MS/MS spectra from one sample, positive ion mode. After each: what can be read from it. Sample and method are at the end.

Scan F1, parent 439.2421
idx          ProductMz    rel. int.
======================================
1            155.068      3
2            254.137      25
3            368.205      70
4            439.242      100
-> Likely formula C20H36N2O7 ([M+Na]+, ion C20H36N2NaO7+). Confidence 0.87. Observed at 4.4 min.
Peak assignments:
- 155.068: C6H12NaO3+
- 254.137: C11H21NNaO4+ loss of C9H15NO3
- 368.205: C17H31NNaO6+ loss of C3H5NO
- 439.242: C20H36N2NaO7+ precursor

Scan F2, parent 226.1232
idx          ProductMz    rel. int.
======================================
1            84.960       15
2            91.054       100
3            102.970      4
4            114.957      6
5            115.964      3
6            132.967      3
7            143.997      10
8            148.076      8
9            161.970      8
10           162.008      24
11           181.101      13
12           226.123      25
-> Best ion formula, uncertain: C15H16NO+. Confidence 0.82. Observed at 4.4 min.
Peak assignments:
- 91.054: C7H7+ loss of C8H9NO
- 148.076: C9H10NO+ loss of C6H6
- 181.101: C14H13+ loss of CH3NO
- 226.123: C15H16NO+ precursor

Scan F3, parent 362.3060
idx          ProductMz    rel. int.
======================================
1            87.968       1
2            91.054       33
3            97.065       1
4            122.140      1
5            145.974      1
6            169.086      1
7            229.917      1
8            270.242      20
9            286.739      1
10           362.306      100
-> [M]+ of C23H40NO2; a weak lead is C[N+](C)(CCCCCCCCCCCCCC(=O)O)Cc1ccccc1 or something close to it. Confidence 0.58. Observed at 4.4 min.
Peak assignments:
- 91.054: C7H7+
- 270.242: C16H32NO2+ loss of C7H8
- 362.306: C23H40NO2+ precursor
Ranked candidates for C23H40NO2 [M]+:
- C[N+](C)(CCCCCCCCCCCCCC(=O)O)Cc1ccccc1: 58%
- Benzyl-(1-ethoxycarbonyl-undecyl)-dimethyl-ammonium, CCCCCCCCCCC(C(=O)OCC)[N+](C)(C)Cc1ccccc1: 3%
- something else: 39%

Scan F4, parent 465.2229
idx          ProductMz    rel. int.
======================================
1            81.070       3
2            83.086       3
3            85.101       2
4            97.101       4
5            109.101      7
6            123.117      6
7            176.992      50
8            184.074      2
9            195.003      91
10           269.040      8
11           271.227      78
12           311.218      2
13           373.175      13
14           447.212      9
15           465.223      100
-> Likely formula C19H39O9P ([M+Na]+, ion C19H39NaO9P+). Likely class: Glycerophospholipids. Confidence 0.99. Observed at 4.5 min.
Peak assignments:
- 97.101: C7H13+
- 109.101: C8H13+
- 123.117: C9H15+
- 176.992: C3H7NaO5P+
- 195.003: C3H9NaO6P+
- 269.040: C6H15NaO8P+ loss of C13H24O
- 271.227: C16H31O3+ loss of C3H8NaO6P
- 373.175: C16H31NaO6P+ loss of C3H8O3
- 447.212: C19H37NaO8P+ loss of H2O
- 465.223: C19H39NaO9P+ precursor

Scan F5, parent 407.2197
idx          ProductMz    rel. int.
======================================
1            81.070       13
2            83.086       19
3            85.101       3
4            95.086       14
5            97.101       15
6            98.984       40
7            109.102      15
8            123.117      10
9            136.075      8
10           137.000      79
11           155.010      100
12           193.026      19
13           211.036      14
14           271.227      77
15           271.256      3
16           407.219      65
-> Tentatively the lipid LPG 13:0 (C19H39O9P, [M+H-2H2O]+). Confidence 0.58. Observed at 4.5 min.
Peak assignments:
- 81.070: C6H9+
- 83.086: C6H11+
- 95.086: C7H11+
- 97.101: C7H13+
- 98.984: H4O4P+
- 109.102: C8H13+
- 123.117: C9H15+
- 137.000: C3H6O4P+
- 155.010: C3H8O5P+
- 193.026: C6H10O5P+
- 271.227: C16H31O3+ loss of C3H5O4P
- 407.219: C19H36O7P+ precursor

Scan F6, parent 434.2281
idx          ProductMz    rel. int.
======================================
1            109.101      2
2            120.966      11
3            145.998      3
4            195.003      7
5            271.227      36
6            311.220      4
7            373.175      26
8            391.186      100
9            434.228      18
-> Likely the lipid LPE 13:0 (C18H38NO7P, [M+Na]+). Confidence 0.83. Observed at 4.5 min.
Peak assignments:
- 195.003: C3H9NaO6P+
- 271.227: C16H31O3+ loss of C2H7NNaO4P
- 373.175: C16H31NaO6P+ loss of C2H7NO
- 391.186: C16H33NaO7P+ loss of C2H5N
- 434.228: C18H38NNaO7P+ precursor

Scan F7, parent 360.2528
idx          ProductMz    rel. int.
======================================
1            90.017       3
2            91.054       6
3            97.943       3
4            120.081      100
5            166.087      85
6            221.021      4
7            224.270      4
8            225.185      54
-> Likely formula C22H33NO3 ([M+H]+, ion C22H34NO3+). Confidence 0.85. Observed at 4.5 min.
Peak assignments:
- 91.054: C7H7+
- 120.081: C8H10N+
- 166.087: C9H12NO2+ loss of C13H22O
- 225.185: C14H25O2+ loss of C8H9NO

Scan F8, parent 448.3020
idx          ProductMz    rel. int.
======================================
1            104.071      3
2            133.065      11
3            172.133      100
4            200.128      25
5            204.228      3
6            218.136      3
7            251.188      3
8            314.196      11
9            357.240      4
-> Likely formula C21H38N2O7 ([M+NH4]+, ion C21H42N3O7+). Confidence 0.88. Observed at 4.6 min.
Peak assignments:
- 133.065: C9H9O+
- 172.133: C9H18NO2+
- 200.128: C10H18NO3+
- 314.196: C16H28NO5+ loss of C5H14N2O2

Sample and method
Source: Bacillus cereus
Instrument: Q Exactive
Preparation in this study: Solid LB culture, 48 h; LC-MS/MS on a Q Exactive.
Study design: Bacillus cereus AH187 wild type and mutant strains were grown on solid LB medium for 48 h. The design compares mutants with the wild type by untargeted mass spectrometry.
Sample metadata: genotype: tasA mutant; medium: LB agar; strain: AH187; time: 48 h
Project: Baccereus
Keywords: Bacillus cereus mutants
Repository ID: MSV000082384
